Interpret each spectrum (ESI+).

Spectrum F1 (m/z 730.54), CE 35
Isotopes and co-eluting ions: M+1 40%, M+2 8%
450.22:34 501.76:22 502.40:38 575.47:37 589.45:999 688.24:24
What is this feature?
Ion formula probably C40H77NO8P+. RT = 2645 s

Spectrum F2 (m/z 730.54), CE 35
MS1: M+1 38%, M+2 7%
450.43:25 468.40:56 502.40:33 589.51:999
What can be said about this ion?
Ion formula probably C40H77NO8P+. A better scan would help confirm this. RT = 2648 s

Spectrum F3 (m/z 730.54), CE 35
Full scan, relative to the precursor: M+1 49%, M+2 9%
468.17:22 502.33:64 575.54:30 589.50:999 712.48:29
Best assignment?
Ion formula probably C40H77NO8P+. A better scan would help confirm this. RT = 2650 s

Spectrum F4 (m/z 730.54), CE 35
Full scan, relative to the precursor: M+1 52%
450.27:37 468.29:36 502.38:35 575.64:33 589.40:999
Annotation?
Ion formula probably C40H77NO8P+. A better scan would help confirm this. RT = 2652 s

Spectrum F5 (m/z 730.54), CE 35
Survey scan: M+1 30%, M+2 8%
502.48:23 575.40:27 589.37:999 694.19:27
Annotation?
Likely formula C40H76NO8P ([M+H]+, ion C40H77NO8P+). A better scan would help confirm this. RT = 2654 s

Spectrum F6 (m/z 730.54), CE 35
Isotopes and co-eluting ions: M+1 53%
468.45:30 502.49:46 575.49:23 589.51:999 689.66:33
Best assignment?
Ion formula probably C40H77NO8P+. RT = 2655 s

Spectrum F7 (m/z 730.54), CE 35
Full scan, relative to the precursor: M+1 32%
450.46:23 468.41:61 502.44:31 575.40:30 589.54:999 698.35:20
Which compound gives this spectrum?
Ion formula probably C40H77NO8P+. A better scan would help confirm this. RT = 2657 s

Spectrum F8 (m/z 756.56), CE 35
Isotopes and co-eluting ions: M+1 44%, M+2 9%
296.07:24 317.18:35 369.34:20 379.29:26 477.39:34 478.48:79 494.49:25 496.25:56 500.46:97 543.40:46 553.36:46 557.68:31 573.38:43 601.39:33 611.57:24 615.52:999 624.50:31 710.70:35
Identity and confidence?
Ion formula probably C42H79NO8P+. A better scan would help confirm this. RT = 2659 s

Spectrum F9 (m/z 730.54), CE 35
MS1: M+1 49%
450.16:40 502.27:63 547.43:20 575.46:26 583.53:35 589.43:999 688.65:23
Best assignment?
Ion formula probably C40H77NO8P+. A better scan would help confirm this. RT = 2659 s

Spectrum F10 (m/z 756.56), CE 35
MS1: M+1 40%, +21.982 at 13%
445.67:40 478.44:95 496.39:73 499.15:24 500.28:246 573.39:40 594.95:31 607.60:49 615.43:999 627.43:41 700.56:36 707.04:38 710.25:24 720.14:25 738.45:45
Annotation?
Ion formula probably C42H79NO8P+. RT = 2661 s

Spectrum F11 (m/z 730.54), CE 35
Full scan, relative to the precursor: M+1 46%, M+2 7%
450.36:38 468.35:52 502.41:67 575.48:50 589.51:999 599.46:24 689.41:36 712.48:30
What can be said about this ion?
Ion formula probably C40H77NO8P+. A better scan would help confirm this. RT = 2661 s

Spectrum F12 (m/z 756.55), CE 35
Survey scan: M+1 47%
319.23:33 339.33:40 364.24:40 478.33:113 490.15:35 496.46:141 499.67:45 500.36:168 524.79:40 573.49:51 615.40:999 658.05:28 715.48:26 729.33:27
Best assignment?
Ion formula probably C42H79NO8P+. RT = 2663 s

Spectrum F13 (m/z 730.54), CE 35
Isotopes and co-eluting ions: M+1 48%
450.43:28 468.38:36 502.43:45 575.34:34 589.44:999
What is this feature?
Ion formula probably C40H77NO8P+. A better scan would help confirm this. RT = 2665 s

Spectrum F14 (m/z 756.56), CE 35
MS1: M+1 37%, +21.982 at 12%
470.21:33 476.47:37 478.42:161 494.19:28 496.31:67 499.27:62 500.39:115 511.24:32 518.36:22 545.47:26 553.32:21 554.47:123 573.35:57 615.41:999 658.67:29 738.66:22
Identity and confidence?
Ion formula probably C42H79NO8P+. A better scan would help confirm this. RT = 2666 s

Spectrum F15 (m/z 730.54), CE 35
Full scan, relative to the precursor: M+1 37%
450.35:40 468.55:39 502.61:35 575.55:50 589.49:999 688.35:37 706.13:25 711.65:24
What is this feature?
Ion formula probably C40H77NO8P+. A better scan would help confirm this. RT = 2666 s

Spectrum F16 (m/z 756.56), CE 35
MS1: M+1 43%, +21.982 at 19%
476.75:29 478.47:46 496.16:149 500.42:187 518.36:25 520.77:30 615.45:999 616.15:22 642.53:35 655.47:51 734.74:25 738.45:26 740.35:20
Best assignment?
Ion formula probably C42H79NO8P+. A better scan would help confirm this. RT = 2668 s

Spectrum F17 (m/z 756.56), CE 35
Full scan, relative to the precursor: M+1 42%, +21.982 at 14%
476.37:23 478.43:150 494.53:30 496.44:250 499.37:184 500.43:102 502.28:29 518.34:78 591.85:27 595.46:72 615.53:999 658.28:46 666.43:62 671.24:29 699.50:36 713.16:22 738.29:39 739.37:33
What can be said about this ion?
Likely formula C42H78NO8P ([M+H]+, ion C42H79NO8P+). RT = 2670 s

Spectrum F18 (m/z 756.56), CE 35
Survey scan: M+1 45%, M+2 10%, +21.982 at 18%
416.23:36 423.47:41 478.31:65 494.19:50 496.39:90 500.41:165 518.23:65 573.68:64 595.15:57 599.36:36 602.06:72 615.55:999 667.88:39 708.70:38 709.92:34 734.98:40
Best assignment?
Ion formula probably C42H79NO8P+. RT = 2672 s

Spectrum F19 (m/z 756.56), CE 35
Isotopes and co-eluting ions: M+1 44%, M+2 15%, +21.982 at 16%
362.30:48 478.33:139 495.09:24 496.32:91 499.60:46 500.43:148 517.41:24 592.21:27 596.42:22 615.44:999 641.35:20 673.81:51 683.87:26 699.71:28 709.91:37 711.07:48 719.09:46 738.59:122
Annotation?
Ion formula probably C42H79NO8P+. RT = 2674 s

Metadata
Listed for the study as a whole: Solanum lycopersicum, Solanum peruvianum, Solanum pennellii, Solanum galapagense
Instrument: LTQ-FT (Thermo Fisher Scientific)
Sample metadata: tissue: fruit; cultivar: LA0372; organism: Solanum peruvianum
Data set: Comparison of fruit metabolites among tomato varieties 2
